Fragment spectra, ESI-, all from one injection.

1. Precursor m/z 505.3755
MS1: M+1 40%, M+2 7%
strong (>30%): 445.355 [C25H49O6-]
medium (5-30%): 331.268
weak (<5%): 82.965 115.110 222.946
Call: Best ion formula, uncertain: C27H53O8-. Observed at 736 s. CE 30.

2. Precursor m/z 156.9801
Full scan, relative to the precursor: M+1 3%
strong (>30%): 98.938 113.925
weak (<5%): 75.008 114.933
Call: Likely inorganic or metal-containing ion. Observed at 737 s. CE 30.

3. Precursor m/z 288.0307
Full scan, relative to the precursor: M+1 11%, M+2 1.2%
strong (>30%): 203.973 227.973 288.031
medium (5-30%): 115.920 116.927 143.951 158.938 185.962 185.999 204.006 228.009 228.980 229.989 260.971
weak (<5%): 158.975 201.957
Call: Likely inorganic or metal-containing ion. Observed at 738 s. CE 30.

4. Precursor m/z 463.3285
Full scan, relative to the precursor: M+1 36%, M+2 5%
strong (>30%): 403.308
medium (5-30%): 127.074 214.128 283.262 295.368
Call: Best ion formula, uncertain: C24H47O8-. Observed at 738 s. CE 30.

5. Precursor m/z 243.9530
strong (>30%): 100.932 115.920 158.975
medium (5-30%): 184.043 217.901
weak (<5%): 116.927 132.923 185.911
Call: Likely inorganic or metal-containing ion. Observed at 738 s. CE 30.

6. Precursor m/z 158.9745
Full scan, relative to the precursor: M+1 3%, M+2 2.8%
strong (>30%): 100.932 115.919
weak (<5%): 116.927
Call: Likely inorganic or metal-containing ion. Observed at 738 s. CE 30.

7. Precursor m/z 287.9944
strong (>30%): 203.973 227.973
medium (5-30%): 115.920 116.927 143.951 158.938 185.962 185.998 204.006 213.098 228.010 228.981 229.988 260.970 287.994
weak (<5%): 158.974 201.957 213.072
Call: Likely inorganic or metal-containing ion. The spectrum may be mixed. Observed at 739 s. CE 30.

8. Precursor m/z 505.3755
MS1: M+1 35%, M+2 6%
strong (>30%): 445.354 [C25H49O6-]
medium (5-30%): 331.269
weak (<5%): 201.870 313.255 435.805
Call: Ion formula C27H53O8-; adduct and structure open. A better scan would help confirm this. Observed at 739 s. CE 30.

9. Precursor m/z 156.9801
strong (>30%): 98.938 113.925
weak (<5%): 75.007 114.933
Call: Likely inorganic or metal-containing ion. Observed at 740 s. CE 30.

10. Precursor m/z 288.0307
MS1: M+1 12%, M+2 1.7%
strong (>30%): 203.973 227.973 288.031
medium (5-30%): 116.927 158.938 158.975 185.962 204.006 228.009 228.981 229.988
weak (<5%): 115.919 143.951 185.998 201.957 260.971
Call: Likely inorganic or metal-containing ion. Observed at 740 s. CE 30.

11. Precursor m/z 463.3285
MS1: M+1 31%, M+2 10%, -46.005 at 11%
strong (>30%): 403.308 [C22H43O6-]
medium (5-30%): 168.182 208.024 290.315 331.267
Call: Best ion formula, uncertain: C24H47O8-. Observed at 740 s. CE 30.

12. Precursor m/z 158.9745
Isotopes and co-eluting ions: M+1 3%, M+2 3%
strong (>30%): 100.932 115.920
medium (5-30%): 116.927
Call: Likely inorganic or metal-containing ion. Observed at 741 s. CE 30.

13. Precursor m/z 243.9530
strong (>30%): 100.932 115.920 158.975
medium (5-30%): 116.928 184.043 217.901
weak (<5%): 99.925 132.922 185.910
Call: Likely inorganic or metal-containing ion. Observed at 741 s. CE 30.

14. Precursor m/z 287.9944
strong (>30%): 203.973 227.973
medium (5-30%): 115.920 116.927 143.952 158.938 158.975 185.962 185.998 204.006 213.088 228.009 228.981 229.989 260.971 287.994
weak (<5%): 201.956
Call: Likely inorganic or metal-containing ion. The spectrum may be mixed. Observed at 742 s. CE 30.

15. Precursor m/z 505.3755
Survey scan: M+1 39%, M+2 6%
strong (>30%): 445.354 [C25H49O6-]
medium (5-30%): 331.266
weak (<5%): 97.064 165.068
Call: Ion formula C27H53O8-; adduct and structure open. A better scan would help confirm this. Observed at 742 s. CE 30.

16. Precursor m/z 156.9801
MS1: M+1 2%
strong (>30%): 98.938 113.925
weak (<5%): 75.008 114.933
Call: Likely inorganic or metal-containing ion. Observed at 743 s. CE 30.

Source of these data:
Sample origin: Homo sapiens
MS platform: Thermo Q Exactive HF hybrid Orbitrap
Mass range: lowmz
Treatment: fatty acid supplementation
Time: 12 days
Genotype: wild type
Method: reversed phase C18, negative mode
Material: iPSC-derived cardiomyocytes
Dataset: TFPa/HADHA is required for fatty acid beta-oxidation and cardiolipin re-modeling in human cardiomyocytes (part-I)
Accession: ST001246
